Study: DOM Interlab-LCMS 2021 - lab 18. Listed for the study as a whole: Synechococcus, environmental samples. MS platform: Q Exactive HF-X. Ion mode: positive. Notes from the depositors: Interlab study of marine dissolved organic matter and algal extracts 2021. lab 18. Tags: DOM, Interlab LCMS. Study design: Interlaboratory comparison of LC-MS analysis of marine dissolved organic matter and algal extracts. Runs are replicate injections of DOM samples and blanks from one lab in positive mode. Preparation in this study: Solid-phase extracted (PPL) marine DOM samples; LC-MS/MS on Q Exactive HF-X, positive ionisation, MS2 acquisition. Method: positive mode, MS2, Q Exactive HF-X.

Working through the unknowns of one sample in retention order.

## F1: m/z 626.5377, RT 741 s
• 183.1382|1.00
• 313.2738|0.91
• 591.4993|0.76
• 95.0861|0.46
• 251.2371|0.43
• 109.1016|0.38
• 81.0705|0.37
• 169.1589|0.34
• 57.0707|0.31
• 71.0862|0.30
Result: Likely formula C37H68O6 ([M+NH4]+, ion C37H72NO6+). Class: Glycerolipids. Confidence 0.96.
Annotated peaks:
  57.0707 = C4H9+
  71.0862 = C5H11+
  81.0705 = C6H9+
  95.0861 = C7H11+
  109.1016 = C8H13+
  169.1589 = C11H21O+
  183.1382 = C11H19O2+
  251.2371 = C17H31O+
  313.2738 = C19H37O3+
  591.4993 = C37H67O5+ (loss of H2O + NH3)

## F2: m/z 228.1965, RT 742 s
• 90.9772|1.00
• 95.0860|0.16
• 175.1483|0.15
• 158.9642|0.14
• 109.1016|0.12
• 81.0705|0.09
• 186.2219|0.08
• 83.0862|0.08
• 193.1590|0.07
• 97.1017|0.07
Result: The ion is C13H26NO2+. Much of the strong signal is not assigned to this ion.

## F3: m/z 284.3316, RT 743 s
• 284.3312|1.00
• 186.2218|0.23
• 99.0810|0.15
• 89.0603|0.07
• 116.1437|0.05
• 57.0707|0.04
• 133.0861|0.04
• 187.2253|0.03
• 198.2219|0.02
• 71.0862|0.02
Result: Tentative composition C19H42N+. Confidence 0.76.
Annotated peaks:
  57.0707 = C4H9+
  71.0862 = C5H11+
  116.1437 = C7H18N+ (loss of C12H24)
  186.2218 = C12H28N+ (loss of C7H14)
  198.2219 = C13H28N+ (loss of C6H14)
  284.3312 = precursor

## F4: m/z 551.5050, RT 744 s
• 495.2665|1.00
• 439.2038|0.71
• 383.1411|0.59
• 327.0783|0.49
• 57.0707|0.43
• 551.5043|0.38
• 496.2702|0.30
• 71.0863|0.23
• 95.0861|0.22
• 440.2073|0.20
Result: The ion is C35H67O4+. This scan alone may not settle the call. Much of the strong signal is not assigned to this ion.

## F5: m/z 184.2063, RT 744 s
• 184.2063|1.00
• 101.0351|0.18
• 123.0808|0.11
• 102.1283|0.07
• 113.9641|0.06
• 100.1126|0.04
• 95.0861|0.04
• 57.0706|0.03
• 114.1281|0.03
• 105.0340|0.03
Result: Tentative composition C12H26N+.

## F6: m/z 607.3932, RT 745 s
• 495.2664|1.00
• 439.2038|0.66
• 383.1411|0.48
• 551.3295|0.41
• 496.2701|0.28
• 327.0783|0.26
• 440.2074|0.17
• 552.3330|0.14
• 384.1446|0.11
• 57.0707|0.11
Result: Likely formula C38H55O4P ([M+H]+, ion C38H56O4P+). Class: Organic phosphoric acids and derivatives. Confidence 0.84.
Annotated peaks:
  57.0707 = C4H9+
  327.0783 = C18H16O4P+
  383.1411 = C22H24O4P+
  439.2038 = C26H32O4P+ (loss of C12H24)
  495.2664 = C30H40O4P+ (loss of C8H16)
  551.3295 = C34H48O4P+ (loss of C4H8)
Possible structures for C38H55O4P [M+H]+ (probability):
  20% CC(C)(C)c1ccc(OP(=O)(Oc2ccc(C(C)(C)C)cc2C(C)(C)C)Oc2ccc(C(C)(C)C)cc2C(C)(C)C)cc1 (in silico)
  80% not listed

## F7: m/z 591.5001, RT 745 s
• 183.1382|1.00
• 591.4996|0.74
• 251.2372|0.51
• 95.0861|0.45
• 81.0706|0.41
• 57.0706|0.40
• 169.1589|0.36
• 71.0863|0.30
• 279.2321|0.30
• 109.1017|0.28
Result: Tentative composition C37H67O5+.
Annotated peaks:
  57.0706 = C4H9+
  71.0863 = C5H11+
  81.0706 = C6H9+
  95.0861 = C7H11+
  109.1017 = C8H13+
  169.1589 = C11H21O+
  183.1382 = C11H19O2+
  251.2372 = C17H31O+
  279.2321 = C18H31O2+
  591.4996 = precursor

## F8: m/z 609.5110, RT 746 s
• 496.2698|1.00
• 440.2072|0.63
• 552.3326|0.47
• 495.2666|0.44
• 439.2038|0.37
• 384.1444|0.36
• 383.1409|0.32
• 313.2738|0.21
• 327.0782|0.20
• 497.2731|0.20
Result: The ion is C37H69O6+. Much of the strong signal is not assigned to this ion.

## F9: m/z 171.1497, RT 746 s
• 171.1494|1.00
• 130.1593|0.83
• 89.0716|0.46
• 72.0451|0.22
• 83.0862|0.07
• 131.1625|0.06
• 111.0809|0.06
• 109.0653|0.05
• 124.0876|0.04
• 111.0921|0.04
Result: Likely formula C9H18N2O ([M+H]+, ion C9H19N2O+).

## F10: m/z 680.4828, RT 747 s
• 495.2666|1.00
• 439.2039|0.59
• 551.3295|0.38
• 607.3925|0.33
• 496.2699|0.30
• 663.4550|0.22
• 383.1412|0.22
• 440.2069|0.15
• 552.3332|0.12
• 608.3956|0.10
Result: Likely Tris(2,4-di-tert-butylphenyl)phosphate, CC(C)(C)c1ccc(OP(=O)(Oc2ccc(C(C)(C)C)cc2C(C)(C)C)Oc2ccc(C(C)(C)C)cc2C(C)(C)C)c(C(C)(C)C)c1 (C42H63O4P, [M+NH4]+). Confidence 0.85.
Annotated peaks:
  383.1412 = C22H24O4P+
  439.2039 = C26H32O4P+
  495.2666 = C30H40O4P+ (loss of C12H27N)
  551.3295 = C34H48O4P+ (loss of C8H19N)
  607.3925 = C38H56O4P+ (loss of C4H11N)
  663.4550 = C42H64O4P+ (loss of NH3)
Possible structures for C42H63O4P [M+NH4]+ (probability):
  85% Tris(2,4-di-tert-butylphenyl)phosphate, CC(C)(C)c1ccc(OP(=O)(Oc2ccc(C(C)(C)C)cc2C(C)(C)C)Oc2ccc(C(C)(C)C)cc2C(C)(C)C)c(C(C)(C)C)c1
  15% not listed

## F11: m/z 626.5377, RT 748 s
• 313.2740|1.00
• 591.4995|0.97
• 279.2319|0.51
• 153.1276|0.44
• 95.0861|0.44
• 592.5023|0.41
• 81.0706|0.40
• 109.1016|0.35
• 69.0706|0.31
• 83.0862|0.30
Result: Tentative composition C37H72NO6+.
Annotated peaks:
  69.0706 = C5H9+
  81.0706 = C6H9+
  83.0862 = C6H11+
  95.0861 = C7H11+
  109.1016 = C8H13+
  153.1276 = C10H17O+
  279.2319 = C18H31O2+
  313.2740 = C19H37O3+
  591.4995 = C37H67O5+ (loss of H2O + NH3)

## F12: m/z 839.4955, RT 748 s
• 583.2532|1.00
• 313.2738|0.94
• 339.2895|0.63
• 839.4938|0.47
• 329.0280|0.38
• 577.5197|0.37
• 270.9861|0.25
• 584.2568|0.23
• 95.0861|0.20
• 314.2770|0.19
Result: Fragments with one fitting formula: 95.0861 C7H11+. No confident formula. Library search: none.

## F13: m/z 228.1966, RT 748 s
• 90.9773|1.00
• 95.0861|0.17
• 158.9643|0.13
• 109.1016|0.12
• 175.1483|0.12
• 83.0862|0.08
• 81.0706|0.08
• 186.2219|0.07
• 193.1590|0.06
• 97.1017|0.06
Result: The ion is C13H26NO2+. Much of the strong signal is not assigned to this ion.

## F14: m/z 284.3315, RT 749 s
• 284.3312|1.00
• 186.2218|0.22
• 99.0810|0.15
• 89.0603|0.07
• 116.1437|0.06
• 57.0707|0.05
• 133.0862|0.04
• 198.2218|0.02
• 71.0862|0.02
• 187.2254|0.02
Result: Tentative composition C19H42N+. Confidence 0.76.
Annotated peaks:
  57.0707 = C4H9+
  71.0862 = C5H11+
  116.1437 = C7H18N+ (loss of C12H24)
  186.2218 = C12H28N+ (loss of C7H14)
  198.2218 = C13H28N+ (loss of C6H14)
  284.3312 = precursor

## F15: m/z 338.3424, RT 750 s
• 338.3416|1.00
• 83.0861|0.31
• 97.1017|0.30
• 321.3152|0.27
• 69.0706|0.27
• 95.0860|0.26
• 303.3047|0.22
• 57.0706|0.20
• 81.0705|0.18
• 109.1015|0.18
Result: Likely formula C22H43NO ([M+H]+, ion C22H44NO+). Confidence 0.95.
Annotated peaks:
  57.0706 = C4H9+
  69.0706 = C5H9+
  81.0705 = C6H9+
  83.0861 = C6H11+
  95.0860 = C7H11+
  97.1017 = C7H13+
  109.1015 = C8H13+
  303.3047 = C22H39+ (loss of H2O + NH3)
  321.3152 = C22H41O+ (loss of NH3)
  338.3416 = precursor

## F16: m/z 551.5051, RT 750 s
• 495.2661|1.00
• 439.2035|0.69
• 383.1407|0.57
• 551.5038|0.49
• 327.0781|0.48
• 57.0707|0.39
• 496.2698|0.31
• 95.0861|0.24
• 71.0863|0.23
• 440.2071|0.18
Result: The ion is C35H67O4+. This scan alone may not settle the call.

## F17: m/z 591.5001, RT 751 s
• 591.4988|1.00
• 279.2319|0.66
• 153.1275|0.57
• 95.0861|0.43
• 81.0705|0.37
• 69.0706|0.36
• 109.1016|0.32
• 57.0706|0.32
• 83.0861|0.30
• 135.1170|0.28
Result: Tentative composition C37H67O5+. Confidence 0.82.
Annotated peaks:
  57.0706 = C4H9+
  69.0706 = C5H9+
  81.0705 = C6H9+
  83.0861 = C6H11+
  95.0861 = C7H11+
  109.1016 = C8H13+
  135.1170 = C10H15+
  153.1275 = C10H17O+
  279.2319 = C18H31O2+
  591.4988 = precursor

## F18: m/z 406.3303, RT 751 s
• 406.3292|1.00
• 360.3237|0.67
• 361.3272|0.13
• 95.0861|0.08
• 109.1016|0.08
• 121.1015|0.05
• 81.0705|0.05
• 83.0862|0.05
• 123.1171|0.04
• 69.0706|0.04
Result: Tentative composition C23H45NNaO3+. This ion alone may not settle the call. Confidence 0.86.
Annotated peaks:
  69.0706 = C5H9+
  81.0705 = C6H9+
  83.0862 = C6H11+
  95.0861 = C7H11+
  109.1016 = C8H13+
  121.1015 = C9H13+
  123.1171 = C9H15+
  360.3237 = C22H43NNaO+ (loss of CH2O2)
  406.3292 = precursor

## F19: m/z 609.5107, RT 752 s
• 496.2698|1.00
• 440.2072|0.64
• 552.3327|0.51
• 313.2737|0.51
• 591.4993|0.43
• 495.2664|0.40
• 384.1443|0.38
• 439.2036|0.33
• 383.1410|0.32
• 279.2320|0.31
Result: The ion is C37H69O6+. Much of the strong signal is not assigned to this ion.

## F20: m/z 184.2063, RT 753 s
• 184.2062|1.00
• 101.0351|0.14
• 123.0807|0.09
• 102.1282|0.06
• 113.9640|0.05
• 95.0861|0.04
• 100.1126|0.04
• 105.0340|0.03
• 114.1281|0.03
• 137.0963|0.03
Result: Tentative composition C12H26N+.

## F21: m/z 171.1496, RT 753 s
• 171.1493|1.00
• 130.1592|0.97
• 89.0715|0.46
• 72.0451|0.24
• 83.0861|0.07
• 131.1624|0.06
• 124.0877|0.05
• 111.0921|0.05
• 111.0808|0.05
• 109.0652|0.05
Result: Likely formula C9H18N2O ([M+H]+, ion C9H19N2O+).

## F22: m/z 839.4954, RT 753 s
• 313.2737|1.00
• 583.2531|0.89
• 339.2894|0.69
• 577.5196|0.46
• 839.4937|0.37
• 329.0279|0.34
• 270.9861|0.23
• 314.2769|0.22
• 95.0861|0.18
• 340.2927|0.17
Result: Fragments with one fitting formula: 95.0861 C7H11+. No confident formula. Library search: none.

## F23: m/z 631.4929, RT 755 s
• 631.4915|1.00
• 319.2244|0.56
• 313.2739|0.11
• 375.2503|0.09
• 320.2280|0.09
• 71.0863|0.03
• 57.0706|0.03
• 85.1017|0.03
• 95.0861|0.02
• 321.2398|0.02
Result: Tentative composition C37H68NaO6+.
Annotated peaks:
  57.0706 = C4H9+
  71.0863 = C5H11+
  85.1017 = C6H13+
  95.0861 = C7H11+
  313.2739 = C19H37O3+
  319.2244 = C18H32NaO3+
  321.2398 = C18H34NaO3+
  375.2503 = C21H36NaO4+
  631.4915 = precursor

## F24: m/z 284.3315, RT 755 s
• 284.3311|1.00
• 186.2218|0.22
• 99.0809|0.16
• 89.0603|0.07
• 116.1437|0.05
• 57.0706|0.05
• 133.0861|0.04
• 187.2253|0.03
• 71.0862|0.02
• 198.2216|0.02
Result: Tentative composition C19H42N+. Confidence 0.76.
Annotated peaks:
  57.0706 = C4H9+
  71.0862 = C5H11+
  116.1437 = C7H18N+ (loss of C12H24)
  186.2218 = C12H28N+ (loss of C7H14)
  198.2216 = C13H28N+ (loss of C6H14)
  284.3311 = precursor

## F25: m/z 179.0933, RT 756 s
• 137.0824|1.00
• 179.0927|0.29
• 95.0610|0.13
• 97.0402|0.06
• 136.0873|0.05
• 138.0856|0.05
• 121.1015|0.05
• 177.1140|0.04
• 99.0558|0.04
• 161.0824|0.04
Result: Likely formula C8H10N4O ([M+H]+, ion C8H11N4O+). Confidence 0.79.
Annotated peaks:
  95.0610 = C5H7N2+ (loss of C3H4N2O)
  97.0402 = C4H5N2O+ (loss of C4H6N2)
  99.0558 = C4H7N2O+ (loss of C4H4N2)
  136.0873 = C7H10N3+ (loss of HNCO)
  137.0824 = C6H9N4+ (loss of C2H2O)
  161.0824 = C8H9N4+ (loss of H2O)
  179.0927 = precursor

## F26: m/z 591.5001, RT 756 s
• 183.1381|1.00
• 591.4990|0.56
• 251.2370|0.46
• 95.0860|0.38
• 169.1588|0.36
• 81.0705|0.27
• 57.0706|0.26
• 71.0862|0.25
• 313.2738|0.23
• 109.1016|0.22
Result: Tentative composition C37H67O5+.
Annotated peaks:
  57.0706 = C4H9+
  71.0862 = C5H11+
  81.0705 = C6H9+
  95.0860 = C7H11+
  109.1016 = C8H13+
  169.1588 = C11H21O+
  183.1381 = C11H19O2+
  251.2370 = C17H31O+
  313.2738 = C19H37O3+
  591.4990 = precursor

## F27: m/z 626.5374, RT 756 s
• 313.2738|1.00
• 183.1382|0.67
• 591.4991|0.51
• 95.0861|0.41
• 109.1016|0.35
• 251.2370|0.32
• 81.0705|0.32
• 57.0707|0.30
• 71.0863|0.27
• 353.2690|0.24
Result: Likely formula C37H68O6 ([M+NH4]+, ion C37H72NO6+). Class: Glycerolipids. Confidence 0.97.
Annotated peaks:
  57.0707 = C4H9+
  71.0863 = C5H11+
  81.0705 = C6H9+
  95.0861 = C7H11+
  109.1016 = C8H13+
  183.1382 = C11H19O2+
  251.2370 = C17H31O+
  313.2738 = C19H37O3+
  353.2690 = C21H37O4+
  591.4991 = C37H67O5+ (loss of H2O + NH3)

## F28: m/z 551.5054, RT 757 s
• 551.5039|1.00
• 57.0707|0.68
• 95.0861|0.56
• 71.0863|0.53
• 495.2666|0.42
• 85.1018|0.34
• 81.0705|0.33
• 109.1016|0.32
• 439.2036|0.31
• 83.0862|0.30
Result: The ion is C35H67O4+. Class: Glycerolipids. This scan alone may not settle the call. Confidence 0.95.
Annotated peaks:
  57.0707 = C4H9+
  71.0863 = C5H11+
  81.0705 = C6H9+
  83.0862 = C6H11+
  85.1018 = C6H13+
  95.0861 = C7H11+
  109.1016 = C8H13+
  551.5039 = precursor

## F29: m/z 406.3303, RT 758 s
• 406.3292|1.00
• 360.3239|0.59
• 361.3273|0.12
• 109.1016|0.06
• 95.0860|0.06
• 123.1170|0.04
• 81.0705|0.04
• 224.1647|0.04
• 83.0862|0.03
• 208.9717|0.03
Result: Tentative composition C23H45NNaO3+. This ion alone may not settle the call. Confidence 0.89.
Annotated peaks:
  81.0705 = C6H9+
  83.0862 = C6H11+
  95.0860 = C7H11+
  109.1016 = C8H13+
  123.1170 = C9H15+
  224.1647 = C13H22NO2+ (loss of C10H23NaO)
  360.3239 = C22H43NNaO+ (loss of CH2O2)
  406.3292 = precursor

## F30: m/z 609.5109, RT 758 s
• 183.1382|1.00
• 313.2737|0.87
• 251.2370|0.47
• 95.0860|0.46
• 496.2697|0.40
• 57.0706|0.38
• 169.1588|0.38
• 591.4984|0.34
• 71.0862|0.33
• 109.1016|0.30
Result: Likely formula C37H68O6 ([M+H]+, ion C37H69O6+). Class: Glycerolipids. Confidence 0.92.
Annotated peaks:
  57.0706 = C4H9+
  71.0862 = C5H11+
  95.0860 = C7H11+
  109.1016 = C8H13+
  169.1588 = C11H21O+
  183.1382 = C11H19O2+
  251.2370 = C17H31O+
  313.2737 = C19H37O3+
  591.4984 = C37H67O5+ (loss of H2O)

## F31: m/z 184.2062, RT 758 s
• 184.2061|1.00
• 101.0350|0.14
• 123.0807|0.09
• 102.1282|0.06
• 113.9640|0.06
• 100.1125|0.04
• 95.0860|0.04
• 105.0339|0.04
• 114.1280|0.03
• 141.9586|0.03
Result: Tentative composition C12H26N+.

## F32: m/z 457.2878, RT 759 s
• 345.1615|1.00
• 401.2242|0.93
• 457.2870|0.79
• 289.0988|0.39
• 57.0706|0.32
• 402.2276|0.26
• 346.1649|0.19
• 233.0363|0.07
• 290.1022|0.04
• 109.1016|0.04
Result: Tentative composition C28H42O3P+. Confidence 0.71.
Annotated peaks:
  57.0706 = C4H9+
  109.1016 = C8H13+
  233.0363 = C12H10O3P+
  289.0988 = C16H18O3P+ (loss of C12H24)
  345.1615 = C20H26O3P+ (loss of C8H16)
  401.2242 = C24H34O3P+ (loss of C4H8)
  457.2870 = precursor
Possible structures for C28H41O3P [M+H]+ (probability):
  27% CC(C)(C)c1cc(C(C)(C)C)c2op(O)oc3c(C(C)(C)C)cc(C(C)(C)C)cc3c2c1
  73% not listed

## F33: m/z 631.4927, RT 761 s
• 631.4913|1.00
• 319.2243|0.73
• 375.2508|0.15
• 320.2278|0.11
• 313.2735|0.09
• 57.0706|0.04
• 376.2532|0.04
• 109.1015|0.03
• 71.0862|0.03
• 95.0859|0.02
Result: Tentative composition C37H68NaO6+.
Annotated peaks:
  57.0706 = C4H9+
  71.0862 = C5H11+
  109.1015 = C8H13+
  313.2735 = C19H37O3+
  319.2243 = C18H32NaO3+
  375.2508 = C21H36NaO4+
  631.4913 = precursor

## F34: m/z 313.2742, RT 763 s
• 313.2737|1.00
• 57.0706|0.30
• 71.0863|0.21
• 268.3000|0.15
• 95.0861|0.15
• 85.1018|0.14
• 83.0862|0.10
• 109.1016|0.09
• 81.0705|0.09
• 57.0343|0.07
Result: Likely the lipid MG 16:0 (C19H38O4, [M+H-H2O]+). Confidence 0.83.
Annotated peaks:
  57.0343 = C3H5O+
  57.0706 = C4H9+
  71.0863 = C5H11+
  81.0705 = C6H9+
  83.0862 = C6H11+
  85.1018 = C6H13+
  95.0861 = C7H11+
  109.1016 = C8H13+
  313.2737 = precursor
